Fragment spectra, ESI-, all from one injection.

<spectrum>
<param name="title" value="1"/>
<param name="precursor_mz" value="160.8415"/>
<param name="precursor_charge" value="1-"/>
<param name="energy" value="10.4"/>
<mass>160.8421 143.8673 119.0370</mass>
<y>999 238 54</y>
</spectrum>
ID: Reads as inorganic or metal-containing ion. Eluted at 219 s.

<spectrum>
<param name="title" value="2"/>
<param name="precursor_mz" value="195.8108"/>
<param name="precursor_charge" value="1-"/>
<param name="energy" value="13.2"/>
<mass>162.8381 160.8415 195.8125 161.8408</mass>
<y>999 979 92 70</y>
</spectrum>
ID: Reads as inorganic or metal-containing ion. Eluted at 230 s.

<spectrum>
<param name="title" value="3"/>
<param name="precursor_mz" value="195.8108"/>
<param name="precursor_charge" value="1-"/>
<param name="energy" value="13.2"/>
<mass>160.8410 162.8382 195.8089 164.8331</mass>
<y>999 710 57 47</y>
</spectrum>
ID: Reads as inorganic or metal-containing ion. Eluted at 254 s.

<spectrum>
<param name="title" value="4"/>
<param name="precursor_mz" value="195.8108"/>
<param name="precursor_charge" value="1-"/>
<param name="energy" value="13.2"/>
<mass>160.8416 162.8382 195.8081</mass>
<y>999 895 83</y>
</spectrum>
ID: Reads as inorganic or metal-containing ion. Eluted at 266 s.

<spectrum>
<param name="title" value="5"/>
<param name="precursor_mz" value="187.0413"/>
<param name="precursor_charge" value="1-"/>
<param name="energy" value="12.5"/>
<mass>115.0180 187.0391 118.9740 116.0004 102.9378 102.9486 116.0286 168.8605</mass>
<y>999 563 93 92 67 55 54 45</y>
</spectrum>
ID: Formula candidates: C8H11O3S- (46% of fragment height). Eluted at 274 s.

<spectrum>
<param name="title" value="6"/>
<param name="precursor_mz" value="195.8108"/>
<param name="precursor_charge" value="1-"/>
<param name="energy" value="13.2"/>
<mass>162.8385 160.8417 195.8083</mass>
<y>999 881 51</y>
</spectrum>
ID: Reads as inorganic or metal-containing ion. Eluted at 289 s.

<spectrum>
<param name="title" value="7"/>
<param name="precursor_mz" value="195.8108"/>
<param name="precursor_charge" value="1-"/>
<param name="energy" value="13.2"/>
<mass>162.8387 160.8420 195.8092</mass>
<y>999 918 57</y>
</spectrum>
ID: Reads as inorganic or metal-containing ion. Eluted at 301 s.

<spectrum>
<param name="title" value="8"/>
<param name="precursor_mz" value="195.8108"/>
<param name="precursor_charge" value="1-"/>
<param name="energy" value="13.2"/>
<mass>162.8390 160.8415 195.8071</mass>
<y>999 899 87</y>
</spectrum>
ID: Reads as inorganic or metal-containing ion. Eluted at 325 s.

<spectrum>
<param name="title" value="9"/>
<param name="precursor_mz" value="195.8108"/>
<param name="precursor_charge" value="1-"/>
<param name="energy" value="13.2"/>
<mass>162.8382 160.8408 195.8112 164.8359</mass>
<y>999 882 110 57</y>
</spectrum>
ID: Reads as inorganic or metal-containing ion. Eluted at 337 s.

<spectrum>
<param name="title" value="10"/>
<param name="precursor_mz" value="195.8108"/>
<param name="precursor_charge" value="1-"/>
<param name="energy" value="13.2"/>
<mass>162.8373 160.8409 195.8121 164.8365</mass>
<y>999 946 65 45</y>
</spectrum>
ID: Reads as inorganic or metal-containing ion. Eluted at 349 s.

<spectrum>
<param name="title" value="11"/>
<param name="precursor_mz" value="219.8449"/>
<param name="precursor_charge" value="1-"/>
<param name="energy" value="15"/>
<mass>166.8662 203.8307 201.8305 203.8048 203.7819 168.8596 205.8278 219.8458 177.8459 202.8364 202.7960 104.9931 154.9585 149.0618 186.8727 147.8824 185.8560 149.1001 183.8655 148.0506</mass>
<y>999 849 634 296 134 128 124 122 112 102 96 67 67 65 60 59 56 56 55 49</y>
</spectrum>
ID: Reads as inorganic or metal-containing ion. Eluted at 358 s.

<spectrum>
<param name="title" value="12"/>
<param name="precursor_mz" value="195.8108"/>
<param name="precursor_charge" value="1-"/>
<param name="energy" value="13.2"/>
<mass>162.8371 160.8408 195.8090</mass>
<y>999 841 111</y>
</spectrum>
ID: Reads as inorganic or metal-containing ion. Eluted at 372 s.

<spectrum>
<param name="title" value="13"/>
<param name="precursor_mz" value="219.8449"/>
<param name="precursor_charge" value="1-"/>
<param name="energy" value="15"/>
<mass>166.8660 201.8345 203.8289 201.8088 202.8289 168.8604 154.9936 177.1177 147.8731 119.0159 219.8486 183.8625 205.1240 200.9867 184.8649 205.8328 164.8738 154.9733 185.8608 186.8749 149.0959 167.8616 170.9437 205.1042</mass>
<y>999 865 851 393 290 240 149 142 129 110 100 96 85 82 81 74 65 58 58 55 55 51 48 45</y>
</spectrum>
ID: Reads as inorganic or metal-containing ion. Eluted at 372 s.

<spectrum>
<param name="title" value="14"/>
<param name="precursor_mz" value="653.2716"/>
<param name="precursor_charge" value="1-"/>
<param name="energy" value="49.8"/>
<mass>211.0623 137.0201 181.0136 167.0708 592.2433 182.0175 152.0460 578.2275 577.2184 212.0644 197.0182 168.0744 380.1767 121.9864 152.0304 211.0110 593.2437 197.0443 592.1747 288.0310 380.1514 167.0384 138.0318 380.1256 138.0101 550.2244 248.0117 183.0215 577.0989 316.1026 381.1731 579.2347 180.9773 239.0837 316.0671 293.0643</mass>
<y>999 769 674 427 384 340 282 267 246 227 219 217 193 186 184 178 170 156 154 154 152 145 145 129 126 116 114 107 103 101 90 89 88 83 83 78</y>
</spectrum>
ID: No annotation. Eluted at 373 s.

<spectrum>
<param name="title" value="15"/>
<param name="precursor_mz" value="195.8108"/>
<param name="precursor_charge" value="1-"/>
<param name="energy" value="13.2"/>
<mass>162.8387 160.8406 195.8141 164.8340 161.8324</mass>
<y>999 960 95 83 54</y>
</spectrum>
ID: Reads as inorganic or metal-containing ion. Eluted at 384 s.

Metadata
Organism or sample type: Homo sapiens
Mass spectrometer: Agilent 6550 QTOF
This injection: clinical group: unexplained infertility; material: follicular fluid; method: HILIC negative mode; sample source: Follicular fluid; fertility status: UI
Data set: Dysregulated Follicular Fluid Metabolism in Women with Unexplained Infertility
